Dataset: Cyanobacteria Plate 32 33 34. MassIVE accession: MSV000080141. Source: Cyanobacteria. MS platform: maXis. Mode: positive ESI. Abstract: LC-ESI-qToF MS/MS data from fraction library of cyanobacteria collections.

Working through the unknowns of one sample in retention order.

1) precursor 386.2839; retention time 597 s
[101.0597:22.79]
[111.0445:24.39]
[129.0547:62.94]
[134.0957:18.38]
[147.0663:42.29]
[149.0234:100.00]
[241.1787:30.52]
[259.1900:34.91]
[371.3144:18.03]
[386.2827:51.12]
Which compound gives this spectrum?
The ion is C28H36N+. This scan alone may not settle the call. Much of the strong signal is not assigned to this ion.

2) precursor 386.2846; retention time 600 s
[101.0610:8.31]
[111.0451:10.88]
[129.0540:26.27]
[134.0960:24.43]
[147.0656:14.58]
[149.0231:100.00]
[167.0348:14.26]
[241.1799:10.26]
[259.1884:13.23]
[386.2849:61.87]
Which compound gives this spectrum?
The ion is C28H36N+. This scan alone may not settle the call. Much of the strong signal is not assigned to this ion.

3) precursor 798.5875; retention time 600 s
[149.0240:47.97] [C8H5O3+]
[150.0269:3.56]
[167.0340:10.76] [C8H7O4+]
[261.1490:2.55]
[279.1594:4.33] [C16H23O4+]
[301.1410:11.24]
[391.2853:31.67] [C24H39O4+]
[392.2880:7.23]
[413.2686:100.00] [C26H37O4+]
[414.2695:3.23]
What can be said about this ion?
Tentative composition C48H80NO8+. This ion alone may not settle the call. Estimated probability 0.71.

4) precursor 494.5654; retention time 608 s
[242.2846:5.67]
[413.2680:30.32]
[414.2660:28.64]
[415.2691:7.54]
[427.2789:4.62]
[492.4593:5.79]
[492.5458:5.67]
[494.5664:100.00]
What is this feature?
Tentative composition C34H72N+. This scan alone may not settle the call.

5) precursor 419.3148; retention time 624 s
[100.1097:12.47]
[127.1488:16.14] [C9H19+]
[149.0230:100.00] [C8H5O3+]
[150.0284:11.70]
[167.0298:8.28]
[217.1645:5.98]
[275.1615:15.88]
[417.2435:5.38]
Annotation?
[M+H]+ of C26H42O4; a weak lead is Diisononyl phthalate, CC(C)CCCCCCOC(=O)c1ccccc1C(=O)OCCCCCCC(C)C or something close to it. Estimated probability 0.52.
Candidates for C26H42O4 [M+H]+, with the chance of each: Diisononyl phthalate, CC(C)CCCCCCOC(=O)c1ccccc1C(=O)OCCCCCCC(C)C: 52%; Dinonyl phthalate, CCCCCCCCCOC(=O)c1ccccc1C(=O)OCCCCCCCCC: 3%; Octyl decyl phthalate, CCCCCCCCCCOC(=O)c1ccccc1C(=O)OCCCCCCCC: 3%; not listed: 42%

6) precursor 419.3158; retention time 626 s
[127.1493:11.69]
[149.0232:100.00] [C8H5O3+]
[150.0264:10.69]
[167.0323:10.69]
[217.1556:3.88]
[254.1010:5.46]
[275.1588:5.99]
[293.1734:5.99] [C17H25O4+]
[340.3582:7.40]
What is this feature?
Likely formula C26H42O4 ([M+H]+, ion C26H43O4+). Class: Benzene and substituted derivatives. Estimated probability 0.89.
Candidates for C26H42O4 [M+H]+, with the chance of each: Diisononyl phthalate, CC(C)CCCCCCOC(=O)c1ccccc1C(=O)OCCCCCCC(C)C: 30%; Dinonyl phthalate, CCCCCCCCCOC(=O)c1ccccc1C(=O)OCCCCCCCCC: 5%; Octyl decyl phthalate, CCCCCCCCCCOC(=O)c1ccccc1C(=O)OCCCCCCCC: 4%; dinonan-3-yl benzene-1,2-dicarboxylate, CCCCCCC(CC)OC(=O)c1ccccc1C(=O)OC(CC)CCCCCC: 4%; Di(2-nonyl) phthalate, CCCCCCCC(C)OC(=O)c1ccccc1C(=O)OC(C)CCCCCCC: 3%; not listed: 54%

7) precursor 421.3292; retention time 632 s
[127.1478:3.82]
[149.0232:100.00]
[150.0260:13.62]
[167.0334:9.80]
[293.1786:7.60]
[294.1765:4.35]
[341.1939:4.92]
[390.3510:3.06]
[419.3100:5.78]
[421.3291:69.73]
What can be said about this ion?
Tentative formulas, best first: C24H46NaO4+ (55% of fragment height). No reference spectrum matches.

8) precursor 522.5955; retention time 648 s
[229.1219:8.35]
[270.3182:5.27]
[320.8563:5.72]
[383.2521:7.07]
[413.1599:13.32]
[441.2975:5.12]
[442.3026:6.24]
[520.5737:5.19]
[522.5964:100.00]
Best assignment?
The ion is C36H76N+. This scan alone may not settle the call.

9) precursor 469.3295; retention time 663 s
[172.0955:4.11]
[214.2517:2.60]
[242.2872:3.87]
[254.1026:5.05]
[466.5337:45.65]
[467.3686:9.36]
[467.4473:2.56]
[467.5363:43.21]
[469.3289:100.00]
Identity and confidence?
The ion is C28H46NaO4+. This ion alone may not settle the call.

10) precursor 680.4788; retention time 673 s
[439.2034:35.99] [C26H32O4P+]
[440.2051:11.43]
[495.2658:96.00] [C30H40O4P+]
[496.2689:29.05]
[551.3272:26.42] [C34H48O4P+]
[552.3289:14.12]
[607.3909:16.00] [C38H56O4P+]
[663.4534:100.00] [C42H64O4P+]
[664.4567:51.61] [C42H65O4P+•]
[665.4611:10.01]
What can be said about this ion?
Likely Tris(2,4-di-tert-butylphenyl)phosphate, CC(C)(C)c1ccc(OP(=O)(Oc2ccc(C(C)(C)C)cc2C(C)(C)C)Oc2ccc(C(C)(C)C)cc2C(C)(C)C)c(C(C)(C)C)c1 (C42H63O4P, [M+NH4]+). Class: Organic phosphoric acids and derivatives. Estimated probability 0.84.
Candidates for C42H63O4P [M+NH4]+, with the chance of each: Tris(2,4-di-tert-butylphenyl)phosphate, CC(C)(C)c1ccc(OP(=O)(Oc2ccc(C(C)(C)C)cc2C(C)(C)C)Oc2ccc(C(C)(C)C)cc2C(C)(C)C)c(C(C)(C)C)c1: 84%; not listed: 16%

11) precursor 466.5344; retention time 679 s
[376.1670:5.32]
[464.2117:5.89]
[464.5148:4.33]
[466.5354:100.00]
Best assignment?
Tentative composition C32H68N+. This scan alone may not settle the call.

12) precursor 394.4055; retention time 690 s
[130.1580:6.38] [C8H20N+]
[184.1689:6.38] [C11H22NO+]
[226.9515:7.06]
[240.2280:5.24]
[394.4055:100.00] [C26H52NO+ (precursor)]
Best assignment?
Tentative composition C26H52NO+. Class: Fatty Acyls. Estimated probability 0.75.
Candidates for C26H51NO [M+H]+, with the chance of each: N,N-dibutyloctadec-9-enamide, CCCCCCCCC=CCCCCCCCC(=O)N(CCCC)CCCC: 37%; N-ethyl-N-hexyloctadec-9-enamide, CCCCCCCCC=CCCCCCCCC(=O)N(CC)CCCCCC: 6%; N-octyloctadec-9-enamide, CCCCCCCCC=CCCCCCCCC(=O)NCCCCCCCC: 5%; not listed: 52%

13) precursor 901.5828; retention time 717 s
[531.2413:34.38] [C33H31N4O3+]
[559.2303:21.75] [C34H31N4O4+]
[563.2646:53.66] [C34H35N4O4+]
[564.2661:16.03]
[591.2604:100.00] [C35H35N4O5+]
[592.2620:36.69]
[622.2802:17.69] [C36H38N4O6+•]
[623.2863:38.60] [C36H39N4O6+]
[624.2896:22.77] [C36H40N4O6+•]
[901.5840:70.51] [C56H77N4O6+ (precursor)]
Identity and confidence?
Tentative composition C56H77N4O6+. This scan alone may not settle the call. Estimated probability 0.66.
Candidates for C56H76N4O6 [M+H]+, with the chance of each: C=CC1=C(C)C2=NC1=CC1=NC(=CC3=C(C)C4=C(O)C(OC)(C(=O)OC)C(=C5NC(=C2)C(C)C5CCC(=O)OCC=C(C)CCCC(C)CCCC(C)CCCC(C)C)C4=N3)C(CC)=C1C: 12%; not listed: 88%

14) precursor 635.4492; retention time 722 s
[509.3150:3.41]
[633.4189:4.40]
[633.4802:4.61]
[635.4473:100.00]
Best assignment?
The ion is C35H64NaO8+. This scan alone may not settle the call.

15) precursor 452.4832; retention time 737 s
[200.2015:12.01] [C12H26NO+]
[228.2323:6.57] [C14H30NO+]
[242.2848:4.44] [C16H36N+]
[256.2637:8.06] [C16H34NO+]
[284.2956:6.43] [C18H38NO+]
[413.1840:4.98]
[452.4833:100.00] [C30H62NO+ (precursor)]
Which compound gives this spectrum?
[M+H]+ of C30H61NO; a weak lead is N-hexadecyltetradecanamide, CCCCCCCCCCCCCCCCNC(=O)CCCCCCCCCCCCC or something close to it. Class: Fatty Acyls. Estimated probability 0.52.
Candidates for C30H61NO [M+H]+, with the chance of each: N-hexadecyltetradecanamide, CCCCCCCCCCCCCCCCNC(=O)CCCCCCCCCCCCC: 36%; N-octadecyldodecanamide, CCCCCCCCCCCCCCCCCCNC(=O)CCCCCCCCCCC: 33%; N-tetradecylhexadecanamide, CCCCCCCCCCCCCCCC(=O)NCCCCCCCCCCCCCC: 11%; not listed: 20%
